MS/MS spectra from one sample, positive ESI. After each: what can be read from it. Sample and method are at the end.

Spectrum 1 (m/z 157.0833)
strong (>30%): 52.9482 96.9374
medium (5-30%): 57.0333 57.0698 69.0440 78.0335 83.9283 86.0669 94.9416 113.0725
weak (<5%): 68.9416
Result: Likely inorganic or metal-containing ion.

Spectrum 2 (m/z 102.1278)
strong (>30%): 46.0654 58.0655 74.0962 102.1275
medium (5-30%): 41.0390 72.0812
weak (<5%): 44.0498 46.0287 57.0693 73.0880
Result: Likely Triethylamine, CCN(CC)CC (C6H15N, [M+H]+). Class: Organonitrogen compounds.
Ranked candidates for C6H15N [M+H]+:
Triethylamine, CCN(CC)CC, p=0.80
other, p=0.20
Annotated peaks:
41.0390 C3H5+ (loss of C3H11N)
44.0498 C2H6N+ (loss of C4H10)
46.0654 C2H8N+ (loss of C4H8)
58.0655 C3H8N+ (loss of C3H8)
72.0812 C4H10N+ (loss of C2H6)
74.0962 C4H12N+ (loss of C2H4)
102.1275 precursor

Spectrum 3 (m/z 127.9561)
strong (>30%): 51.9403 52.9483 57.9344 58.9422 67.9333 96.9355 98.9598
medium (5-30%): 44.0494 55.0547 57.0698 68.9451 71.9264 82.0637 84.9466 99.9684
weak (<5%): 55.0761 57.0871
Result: Likely inorganic or metal-containing ion.

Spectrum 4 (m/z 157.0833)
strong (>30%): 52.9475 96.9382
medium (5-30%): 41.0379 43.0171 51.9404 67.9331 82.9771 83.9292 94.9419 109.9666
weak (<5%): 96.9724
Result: Likely inorganic or metal-containing ion.

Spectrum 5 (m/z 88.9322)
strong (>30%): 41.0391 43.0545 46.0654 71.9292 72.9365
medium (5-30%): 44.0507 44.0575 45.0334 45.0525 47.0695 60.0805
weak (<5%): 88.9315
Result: Probably not a sample metabolite as such: iron adduct ion, FeHO2+.

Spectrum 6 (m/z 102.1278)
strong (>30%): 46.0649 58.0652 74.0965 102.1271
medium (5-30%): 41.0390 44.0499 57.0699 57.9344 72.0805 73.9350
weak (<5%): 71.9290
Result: Likely Triethylamine, CCN(CC)CC (C6H15N, [M+H]+). Class: Organonitrogen compounds.
Ranked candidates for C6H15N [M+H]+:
Triethylamine, CCN(CC)CC, p=0.80
other, p=0.20
Annotated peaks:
41.0390 C3H5+ (loss of C3H11N)
44.0499 C2H6N+ (loss of C4H10)
46.0649 C2H8N+ (loss of C4H8)
57.0699 C4H9+ (loss of C2H7N)
58.0652 C3H8N+ (loss of C3H8)
72.0805 C4H10N+ (loss of C2H6)
74.0965 C4H12N+ (loss of C2H4)
102.1271 precursor

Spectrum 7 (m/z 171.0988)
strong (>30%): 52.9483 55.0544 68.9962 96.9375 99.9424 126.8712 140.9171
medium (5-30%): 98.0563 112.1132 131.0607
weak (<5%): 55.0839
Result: No confident formula. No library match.

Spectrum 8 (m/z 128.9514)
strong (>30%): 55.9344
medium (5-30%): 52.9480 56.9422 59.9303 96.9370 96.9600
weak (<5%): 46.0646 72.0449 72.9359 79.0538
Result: Likely inorganic or metal-containing ion.

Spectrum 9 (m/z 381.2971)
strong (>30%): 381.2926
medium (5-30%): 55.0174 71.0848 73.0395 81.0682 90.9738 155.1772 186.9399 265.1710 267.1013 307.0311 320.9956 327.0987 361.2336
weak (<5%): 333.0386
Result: Low-mass fragments fit 73.0395 C2H5N2O+, 71.0848 C5H11+, 55.0174 C3H3O+. No confident formula. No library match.

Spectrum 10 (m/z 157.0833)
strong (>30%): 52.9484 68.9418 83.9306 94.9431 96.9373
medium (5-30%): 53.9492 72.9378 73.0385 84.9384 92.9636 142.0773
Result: Likely inorganic or metal-containing ion.

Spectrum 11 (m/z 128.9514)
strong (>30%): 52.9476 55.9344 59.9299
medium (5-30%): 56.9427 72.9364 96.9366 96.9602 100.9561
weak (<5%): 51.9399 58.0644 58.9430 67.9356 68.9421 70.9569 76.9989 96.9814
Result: Likely inorganic or metal-containing ion.

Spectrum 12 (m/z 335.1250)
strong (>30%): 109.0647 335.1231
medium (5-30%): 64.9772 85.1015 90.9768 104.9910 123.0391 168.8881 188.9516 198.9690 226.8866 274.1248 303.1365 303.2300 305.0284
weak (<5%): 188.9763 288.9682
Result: Low-mass fragments fit 109.0647 C7H9O+, 85.1015 C6H13+. No confident formula. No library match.

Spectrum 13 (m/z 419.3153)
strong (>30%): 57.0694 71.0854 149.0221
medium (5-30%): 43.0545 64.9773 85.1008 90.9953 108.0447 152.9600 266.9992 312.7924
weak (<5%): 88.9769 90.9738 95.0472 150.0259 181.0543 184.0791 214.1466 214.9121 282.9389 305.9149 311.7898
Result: Tentative composition C26H43O4+. This spectrum alone may not be enough to confirm it.
Annotated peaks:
43.0545 C3H7+
57.0694 C4H9+
71.0854 C5H11+
85.1008 C6H13+
149.0221 C8H5O3+

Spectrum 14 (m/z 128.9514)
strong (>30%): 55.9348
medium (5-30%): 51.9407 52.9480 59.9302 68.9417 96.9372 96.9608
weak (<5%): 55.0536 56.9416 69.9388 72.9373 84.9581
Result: Likely inorganic or metal-containing ion.

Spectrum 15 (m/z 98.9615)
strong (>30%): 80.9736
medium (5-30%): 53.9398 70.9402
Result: Likely inorganic or metal-containing ion.

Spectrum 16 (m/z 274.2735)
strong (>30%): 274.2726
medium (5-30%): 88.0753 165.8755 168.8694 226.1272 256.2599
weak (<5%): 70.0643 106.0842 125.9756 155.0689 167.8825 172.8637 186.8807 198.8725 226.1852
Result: Tentative composition C16H36NO2+.

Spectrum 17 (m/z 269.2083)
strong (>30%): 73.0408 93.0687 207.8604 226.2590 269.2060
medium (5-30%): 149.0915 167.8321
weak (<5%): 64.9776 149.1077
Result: No confident formula. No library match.

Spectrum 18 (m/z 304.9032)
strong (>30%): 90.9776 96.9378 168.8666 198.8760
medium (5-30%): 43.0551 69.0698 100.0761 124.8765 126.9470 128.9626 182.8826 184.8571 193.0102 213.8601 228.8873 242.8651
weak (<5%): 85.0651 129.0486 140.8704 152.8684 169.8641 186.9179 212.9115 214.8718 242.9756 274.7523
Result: Likely inorganic or metal-containing ion.

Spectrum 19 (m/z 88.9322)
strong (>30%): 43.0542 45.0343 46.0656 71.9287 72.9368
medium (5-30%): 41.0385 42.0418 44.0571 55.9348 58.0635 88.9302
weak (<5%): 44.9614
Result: Probably not a sample metabolite as such: iron adduct ion, FeHO2+.

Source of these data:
Organism or sample type: Homo sapiens
Acquired on: 6545 Q-TOF LC/MS
Title: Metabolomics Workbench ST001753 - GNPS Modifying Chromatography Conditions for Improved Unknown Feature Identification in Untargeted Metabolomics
